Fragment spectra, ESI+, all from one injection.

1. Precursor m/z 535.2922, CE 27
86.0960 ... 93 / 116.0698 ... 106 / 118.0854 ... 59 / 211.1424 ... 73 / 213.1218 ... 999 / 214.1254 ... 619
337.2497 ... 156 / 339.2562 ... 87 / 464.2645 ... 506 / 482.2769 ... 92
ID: Tentative composition C26H40N5O7+. The selected precursor is its M+1 isotope peak. (p = 0.55). It comes off at 46 s.

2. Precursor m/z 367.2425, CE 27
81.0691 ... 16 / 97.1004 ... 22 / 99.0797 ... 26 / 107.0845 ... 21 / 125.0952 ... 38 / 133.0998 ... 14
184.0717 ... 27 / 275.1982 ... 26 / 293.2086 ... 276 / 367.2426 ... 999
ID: Small ions: 97.1004 C7H13+, 81.0691 C6H9+. No formula scored well. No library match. It comes off at 67 s.

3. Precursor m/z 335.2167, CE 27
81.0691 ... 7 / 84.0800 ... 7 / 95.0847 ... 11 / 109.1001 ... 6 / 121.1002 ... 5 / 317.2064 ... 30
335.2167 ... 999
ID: Precursor loses H2O to 317.2064. Small ions: 121.1002 C9H13+, 95.0847 C7H11+, 84.0800 C5H10N+, 81.0691 C6H9+. No formula scored well. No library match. It comes off at 61 s.

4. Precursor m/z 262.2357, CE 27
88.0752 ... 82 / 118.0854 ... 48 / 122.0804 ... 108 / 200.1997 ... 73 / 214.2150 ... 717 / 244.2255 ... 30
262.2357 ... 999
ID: Likely formula C14H31NO3 ([M+H]+, ion C14H32NO3+). (p = 0.81). It comes off at 59 s.
Candidates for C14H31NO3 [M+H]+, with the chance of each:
N,N-bis(2-hydroxyethyl)decan-1-amine oxide, CCCCCCCCCC[N+]([O-])(CCO)CCO: 0.35
none of these: 0.65
Peak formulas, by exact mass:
88.0752 C4H10NO+
118.0854 C5H12NO2+
122.0804 C4H12NO3+
200.1997 C12H26NO+ loss of C2H6O2
214.2150 C13H28NO+ loss of CH4O2
244.2255 C14H30NO2+ loss of H2O
262.2357 C14H32NO3+ precursor

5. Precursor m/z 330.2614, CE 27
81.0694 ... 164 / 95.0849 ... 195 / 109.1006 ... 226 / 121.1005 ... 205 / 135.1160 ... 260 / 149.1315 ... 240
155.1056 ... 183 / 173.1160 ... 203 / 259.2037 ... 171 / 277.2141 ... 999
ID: Likely formula C18H32O4 ([M+NH4]+, ion C18H36NO4+). Likely class: Fatty Acyls. (p = 0.90). It comes off at 60 s.
Peak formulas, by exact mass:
81.0694 C6H9+
95.0849 C7H11+
109.1006 C8H13+
121.1005 C9H13+
135.1160 C10H15+
149.1315 C11H17+
155.1056 C9H15O2+
173.1160 C9H17O3+
259.2037 C18H27O+ loss of H9NO3
277.2141 C18H29O2+ loss of 2 H2O + NH3

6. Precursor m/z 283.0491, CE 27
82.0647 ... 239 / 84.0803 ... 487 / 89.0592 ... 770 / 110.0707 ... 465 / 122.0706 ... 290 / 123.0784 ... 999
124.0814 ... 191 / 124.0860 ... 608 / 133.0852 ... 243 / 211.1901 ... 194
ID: Small ions: 89.0592 C4H9O2+, 82.0647 C5H8N+. Candidate ion formulas, none certain: C10H11N4O4S+, score 0.35. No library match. The spectrum may be mixed. It comes off at 46 s.

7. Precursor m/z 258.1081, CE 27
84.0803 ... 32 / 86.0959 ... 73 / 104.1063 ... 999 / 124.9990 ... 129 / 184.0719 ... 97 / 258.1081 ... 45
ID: Small ions: 104.1063 C5H14NO+, 86.0959 C5H12N+. Candidate ion formulas, none certain: C10H16N3O5+, score 0.70; C8H21NO6P+, score 0.16. Top candidate: [M+H]+ of C10H15N3O5. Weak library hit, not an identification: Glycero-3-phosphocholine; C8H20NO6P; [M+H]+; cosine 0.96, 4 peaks. It comes off at 52 s.

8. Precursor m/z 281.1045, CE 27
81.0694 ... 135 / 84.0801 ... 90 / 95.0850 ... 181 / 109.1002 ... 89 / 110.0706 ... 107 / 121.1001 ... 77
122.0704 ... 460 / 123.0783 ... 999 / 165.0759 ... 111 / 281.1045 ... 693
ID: Small ions: 109.1002 C8H13+, 95.0850 C7H11+, 84.0801 C5H10N+, 81.0694 C6H9+. Candidate ion formulas, none certain: C15H13N4O2+, score 0.10. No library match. The spectrum may be mixed. It comes off at 51 s.

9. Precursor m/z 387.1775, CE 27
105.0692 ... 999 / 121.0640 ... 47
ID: [M+H]+ of C22H26O6; best candidate, uncertain: Cc1ccc(C2OC3COC(c4ccc(C)cc4)OC3C(C(O)CO)O2)cc1. (p = 0.66). It comes off at 63 s.
Candidates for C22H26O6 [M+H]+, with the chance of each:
Cc1ccc(C2OC3COC(c4ccc(C)cc4)OC3C(C(O)CO)O2)cc1: 0.66
Cc1ccccc1C1OC2COC(c3ccccc3C)OC2C(C(O)CO)O1: 0.03
none of these: 0.31
Peak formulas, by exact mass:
105.0692 C8H9+
121.0640 C8H9O+

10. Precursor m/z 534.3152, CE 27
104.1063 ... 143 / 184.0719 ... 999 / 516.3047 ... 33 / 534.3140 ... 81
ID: Likely the lipid PC 18:2 (C26H48NO8P, [M+H]+). (p = 0.87). It comes off at 67 s.
Peak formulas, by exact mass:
104.1063 C5H14NO+
184.0719 C5H15NO4P+
534.3140 C26H49NO8P+ precursor

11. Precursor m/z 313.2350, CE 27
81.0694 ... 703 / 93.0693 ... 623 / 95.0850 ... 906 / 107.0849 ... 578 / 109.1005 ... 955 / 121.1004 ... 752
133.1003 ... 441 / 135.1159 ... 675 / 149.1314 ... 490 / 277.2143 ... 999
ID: Small ions: 149.1314 C11H17+, 135.1159 C10H15+, 121.1004 C9H13+, 109.1005 C8H13+, 107.0849 C8H11+, 95.0850 C7H11+, 93.0693 C7H9+, 81.0694 C6H9+. No formula scored well. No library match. It comes off at 49 s.

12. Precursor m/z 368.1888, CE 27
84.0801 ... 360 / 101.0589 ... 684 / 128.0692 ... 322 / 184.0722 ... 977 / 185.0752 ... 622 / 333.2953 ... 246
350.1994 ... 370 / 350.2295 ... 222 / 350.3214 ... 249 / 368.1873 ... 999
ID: Small ions: 84.0801 C5H10N+. No formula scored well. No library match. It comes off at 53 s.

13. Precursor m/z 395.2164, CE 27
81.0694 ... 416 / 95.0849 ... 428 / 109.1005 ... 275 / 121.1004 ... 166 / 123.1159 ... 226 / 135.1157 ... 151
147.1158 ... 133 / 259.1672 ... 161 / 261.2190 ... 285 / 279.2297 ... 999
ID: Small ions: 147.1158 C11H15+, 135.1157 C10H15+, 123.1159 C9H15+, 121.1004 C9H13+, 109.1005 C8H13+, 95.0849 C7H11+, 81.0694 C6H9+. Candidate ion formulas, none certain: C20H31N2O6+, score 0.17. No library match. It comes off at 56 s.

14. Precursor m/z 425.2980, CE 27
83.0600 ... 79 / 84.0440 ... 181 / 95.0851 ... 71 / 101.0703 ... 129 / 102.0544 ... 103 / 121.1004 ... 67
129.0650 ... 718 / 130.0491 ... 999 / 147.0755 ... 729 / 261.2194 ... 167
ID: Likely formula C23H40N2O5 ([M+H]+, ion C23H41N2O5+). Likely class: Carboxylic acids and derivatives. (p = 0.90) The spectrum may be mixed. It comes off at 62 s.
Peak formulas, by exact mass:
83.0600 C4H7N2+
84.0440 C4H6NO+
95.0851 C7H11+
101.0703 C4H9N2O+
102.0544 C4H8NO2+
121.1004 C9H13+
129.0650 C5H9N2O2+
130.0491 C5H8NO3+
147.0755 C5H11N2O3+
261.2194 C18H29O+

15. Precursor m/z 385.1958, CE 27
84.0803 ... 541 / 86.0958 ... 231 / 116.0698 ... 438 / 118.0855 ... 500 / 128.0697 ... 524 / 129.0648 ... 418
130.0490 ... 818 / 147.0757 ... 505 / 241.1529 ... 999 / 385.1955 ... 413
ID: Small ions: 130.0490 C5H8NO3+, 118.0855 C5H12NO2+, 116.0698 C5H10NO2+, 86.0958 C5H12N+, 84.0803 C5H10N+. Candidate ion formulas, none certain: C18H29N2O7+, score 0.30. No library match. It comes off at 45 s.

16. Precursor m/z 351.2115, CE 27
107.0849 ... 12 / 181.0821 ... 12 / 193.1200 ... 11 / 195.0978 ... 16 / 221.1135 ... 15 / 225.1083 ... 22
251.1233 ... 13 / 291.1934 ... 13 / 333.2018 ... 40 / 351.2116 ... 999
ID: Tentative composition C18H32NaO5+. (p = 0.61) The spectrum may be mixed. It comes off at 62 s.
Peak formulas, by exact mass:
107.0849 C8H11+
181.0821 C8H14NaO3+
195.0978 C9H16NaO3+
221.1135 C11H18NaO3+
225.1083 C10H18NaO4+
251.1233 C12H20NaO4+
333.2018 C18H30NaO4+ loss of H2O
351.2116 C18H32NaO5+ precursor

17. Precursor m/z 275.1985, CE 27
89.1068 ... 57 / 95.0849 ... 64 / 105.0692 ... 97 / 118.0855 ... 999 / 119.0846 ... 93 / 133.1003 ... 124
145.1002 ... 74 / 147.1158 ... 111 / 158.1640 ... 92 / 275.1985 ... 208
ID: Tentative composition C18H27O2+. Much of the strong signal is not assigned to this ion. It comes off at 48 s.

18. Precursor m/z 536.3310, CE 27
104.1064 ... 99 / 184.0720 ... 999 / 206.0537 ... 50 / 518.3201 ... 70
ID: A weak lead: LPC 18:2;O, C26H50NO8P, [M+H]+. (p = 0.93). It comes off at 65 s.
Peak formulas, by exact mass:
104.1064 C5H14NO+
184.0720 C5H15NO4P+
518.3201 C26H49NO7P+ loss of H2O

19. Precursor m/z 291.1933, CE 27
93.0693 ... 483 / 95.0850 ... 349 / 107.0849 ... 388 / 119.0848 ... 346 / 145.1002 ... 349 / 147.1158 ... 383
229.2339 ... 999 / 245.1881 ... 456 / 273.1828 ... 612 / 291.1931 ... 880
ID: Tentative composition C18H27O3+. (p = 0.80). It comes off at 60 s.
Peak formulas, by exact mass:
93.0693 C7H9+
95.0850 C7H11+
107.0849 C8H11+
119.0848 C9H11+
145.1002 C11H13+
147.1158 C11H15+
245.1881 C17H25O+ loss of CH2O2
273.1828 C18H25O2+ loss of H2O
291.1931 C18H27O3+ precursor

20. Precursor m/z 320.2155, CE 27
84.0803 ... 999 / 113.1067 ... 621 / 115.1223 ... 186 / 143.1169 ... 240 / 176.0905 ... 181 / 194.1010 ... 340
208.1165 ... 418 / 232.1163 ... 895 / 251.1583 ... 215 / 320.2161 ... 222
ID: Tentative composition C14H30N3O5+. (p = 0.71). It comes off at 47 s.
Peak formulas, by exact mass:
84.0803 C5H10N+
113.1067 C6H13N2+
115.1223 C6H15N2+
143.1169 C7H15N2O+
176.0905 C7H14NO4+
194.1010 C7H16NO5+
208.1165 C8H18NO5+
232.1163 C10H18NO5+ loss of C4H12N2
251.1583 C10H23N2O5+ loss of C4H7N
320.2161 C14H30N3O5+ precursor

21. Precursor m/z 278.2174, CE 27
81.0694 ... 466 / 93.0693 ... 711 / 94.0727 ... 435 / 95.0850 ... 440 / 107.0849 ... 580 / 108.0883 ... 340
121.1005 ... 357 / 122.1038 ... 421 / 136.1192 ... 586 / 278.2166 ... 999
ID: Tentative composition C18H29O2+. The selected precursor is its M+1 isotope peak. It comes off at 51 s.

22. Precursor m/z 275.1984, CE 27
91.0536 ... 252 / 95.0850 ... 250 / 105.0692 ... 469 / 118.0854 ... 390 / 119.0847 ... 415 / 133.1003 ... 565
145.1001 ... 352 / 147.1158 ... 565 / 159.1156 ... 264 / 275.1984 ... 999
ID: Tentative composition C18H27O2+. (p = 0.80). It comes off at 54 s.
Peak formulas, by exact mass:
91.0536 C7H7+
95.0850 C7H11+
105.0692 C8H9+
119.0847 C9H11+
133.1003 C10H13+
145.1001 C11H13+
147.1158 C11H15+
159.1156 C12H15+
275.1984 C18H27O2+ precursor

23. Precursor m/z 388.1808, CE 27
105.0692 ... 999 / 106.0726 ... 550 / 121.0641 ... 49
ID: [M+H]+ of C22H26O6; best candidate, uncertain: Cc1ccc(C2OC3COC(c4ccc(C)cc4)OC3C(C(O)CO)O2)cc1. The selected precursor is its M+1 isotope peak. (p = 0.55). It comes off at 64 s.

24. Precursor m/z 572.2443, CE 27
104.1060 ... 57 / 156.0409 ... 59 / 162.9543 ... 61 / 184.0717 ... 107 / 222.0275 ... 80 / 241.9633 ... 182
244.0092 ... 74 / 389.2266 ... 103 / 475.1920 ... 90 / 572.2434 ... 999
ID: Small ions: 104.1060 C5H14NO+. No formula scored well. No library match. It comes off at 49 s.

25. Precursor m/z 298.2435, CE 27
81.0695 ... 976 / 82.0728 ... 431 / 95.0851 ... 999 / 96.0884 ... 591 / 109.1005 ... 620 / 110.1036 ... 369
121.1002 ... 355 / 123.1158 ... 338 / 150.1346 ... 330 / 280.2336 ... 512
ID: Tentative composition C18H33O3+. The selected precursor is its M+1 isotope peak. It comes off at 62 s.

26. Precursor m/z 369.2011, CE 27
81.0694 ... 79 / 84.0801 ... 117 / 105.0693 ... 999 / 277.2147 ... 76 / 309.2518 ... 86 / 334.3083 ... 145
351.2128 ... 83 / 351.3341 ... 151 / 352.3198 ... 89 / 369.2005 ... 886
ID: Small ions: 105.0693 C8H9+, 84.0801 C5H10N+, 81.0694 C6H9+. Candidate ion formulas, none certain: C18H29N2O6+, score 0.11. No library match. It comes off at 61 s.

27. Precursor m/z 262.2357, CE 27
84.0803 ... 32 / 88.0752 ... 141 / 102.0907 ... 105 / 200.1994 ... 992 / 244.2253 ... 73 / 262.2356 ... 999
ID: [M+H]+ of C14H31NO3; best candidate, uncertain: 2-[2-(2-hydroxyethoxy)ethyl-octylamino]ethanol, CCCCCCCCN(CCO)CCOCCO. Likely class: Organonitrogen compounds. (p = 0.70). It comes off at 50 s.
Candidates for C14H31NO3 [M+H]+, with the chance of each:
2-[2-(2-hydroxyethoxy)ethyl-octylamino]ethanol, CCCCCCCCN(CCO)CCOCCO: 0.70
none of these: 0.30
Peak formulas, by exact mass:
88.0752 C4H10NO+
102.0907 C5H12NO+
200.1994 C12H26NO+ loss of C2H6O2
244.2253 C14H30NO2+ loss of H2O
262.2356 C14H32NO3+ precursor

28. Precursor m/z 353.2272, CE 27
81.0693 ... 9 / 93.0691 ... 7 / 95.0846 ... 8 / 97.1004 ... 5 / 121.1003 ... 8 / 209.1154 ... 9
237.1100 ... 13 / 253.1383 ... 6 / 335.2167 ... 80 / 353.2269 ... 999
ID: Precursor loses H2O to 335.2167. Candidate ion formulas, none certain: C15H33N2O7+, score 0.56. Top candidate: [M+H]+ of C15H32N2O7. If C15H33N2O7+: peaks explained: 335.2167 C15H31N2O6+, 253.1383 C9H21N2O6+, 209.1154 C12H17O3+, 121.1003 C9H13+, 97.1004 C7H13+, 95.0846 C7H11+, 93.0691 C7H9+, 81.0693 C6H9+. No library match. It comes off at 67 s.

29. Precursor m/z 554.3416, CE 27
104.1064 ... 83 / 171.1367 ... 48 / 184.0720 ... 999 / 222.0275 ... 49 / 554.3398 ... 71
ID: Likely formula C26H52NO9P ([M+H]+, ion C26H53NO9P+). Likely class: Glycerophospholipids. (p = 0.96). It comes off at 62 s.
Candidates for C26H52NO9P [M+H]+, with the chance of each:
CC(=O)OC(COCCCCCCCCCCCCCCCC(=O)O)COP(=O)([O-])OCC[N+](C)(C)C: 0.09
none of these: 0.91
Peak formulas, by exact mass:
104.1064 C5H14NO+
171.1367 C10H19O2+
184.0720 C5H15NO4P+
554.3398 C26H53NO9P+ precursor

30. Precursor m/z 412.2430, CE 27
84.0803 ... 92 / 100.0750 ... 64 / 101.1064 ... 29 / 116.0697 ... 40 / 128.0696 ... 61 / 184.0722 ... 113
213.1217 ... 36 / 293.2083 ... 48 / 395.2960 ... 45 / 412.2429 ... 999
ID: Ion formula C18H39NO7P+; adduct and structure open. Likely class: Glycerophospholipids. A better scan would help confirm this. (p = 0.94). It comes off at 47 s.
Peak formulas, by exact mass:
84.0803 C5H10N+
100.0750 C5H10NO+
116.0697 C5H10NO2+
128.0696 C6H10NO2+
184.0722 C5H15NO4P+
412.2429 C18H39NO7P+ precursor

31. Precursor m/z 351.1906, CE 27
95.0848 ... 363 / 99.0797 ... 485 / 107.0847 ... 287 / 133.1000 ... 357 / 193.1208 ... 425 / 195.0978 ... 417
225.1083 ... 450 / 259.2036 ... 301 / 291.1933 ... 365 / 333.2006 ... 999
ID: Tentative composition C18H32KO4+. This ion alone may not settle the call. It comes off at 65 s.

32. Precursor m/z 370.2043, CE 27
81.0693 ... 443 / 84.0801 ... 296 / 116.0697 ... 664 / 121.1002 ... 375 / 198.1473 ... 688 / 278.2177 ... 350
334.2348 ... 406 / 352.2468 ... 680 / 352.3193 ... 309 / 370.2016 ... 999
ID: Small ions: 121.1002 C9H13+, 116.0697 C5H10NO2+, 84.0801 C5H10N+, 81.0693 C6H9+. No formula scored well. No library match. It comes off at 50 s.

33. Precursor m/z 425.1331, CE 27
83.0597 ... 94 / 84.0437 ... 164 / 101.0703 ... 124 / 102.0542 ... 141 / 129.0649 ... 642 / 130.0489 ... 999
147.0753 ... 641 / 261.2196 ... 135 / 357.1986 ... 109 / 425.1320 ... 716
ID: Tentative composition C22H26KO6+. This ion alone may not settle the call. Much of the strong signal is not assigned to this ion. It comes off at 64 s.

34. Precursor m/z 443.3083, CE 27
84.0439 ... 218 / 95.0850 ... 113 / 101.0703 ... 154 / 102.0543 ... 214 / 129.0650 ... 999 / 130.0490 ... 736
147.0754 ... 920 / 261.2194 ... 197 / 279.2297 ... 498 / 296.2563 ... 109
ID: Likely formula C23H42N2O6 ([M+H]+, ion C23H43N2O6+). Likely class: Carboxylic acids and derivatives. A better scan would help confirm this. (p = 0.85) The spectrum may be mixed. It comes off at 48 s.
Peak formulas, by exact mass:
84.0439 C4H6NO+
95.0850 C7H11+
101.0703 C4H9N2O+
102.0543 C4H8NO2+
129.0650 C5H9N2O2+
130.0490 C5H8NO3+
147.0754 C5H11N2O3+
261.2194 C18H29O+
279.2297 C18H31O2+
296.2563 C18H34NO2+

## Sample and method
Source: Helicoverpa armigera
MS platform: Thermo Fusion Tribrid Orbitrap
Time: late response (48 h)
Method: positive mode
Treatment: artificial diet (control)
Material: whole larvae
Medium: artificial diet
Sample: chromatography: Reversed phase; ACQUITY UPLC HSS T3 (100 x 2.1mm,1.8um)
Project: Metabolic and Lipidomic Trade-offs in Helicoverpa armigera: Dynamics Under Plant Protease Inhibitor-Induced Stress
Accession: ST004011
